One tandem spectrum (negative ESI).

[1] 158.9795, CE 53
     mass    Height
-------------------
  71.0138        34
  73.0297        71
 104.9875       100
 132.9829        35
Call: Likely inorganic or metal-containing ion. A better scan would help confirm this. Elutes at 15.1 min.

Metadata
Organism or sample type: Rattus norvegicus
Instrument: Thermo Q Exactive Orbitrap
Preparation in this study: Serum (100 µL) extracted with cold methanol/acetone/acetonitrile (1:1:1), dried, reconstituted in methanol/acetonitrile; ZIC-HILIC LC-HRMS on Q Exactive Orbitrap, data-dependent MS2, Compound Discoverer.
Time: 3 weeks treatment
Health: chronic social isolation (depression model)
Dose: 15 mg/kg/day
Material: serum
Treatment: fluoxetine
Study: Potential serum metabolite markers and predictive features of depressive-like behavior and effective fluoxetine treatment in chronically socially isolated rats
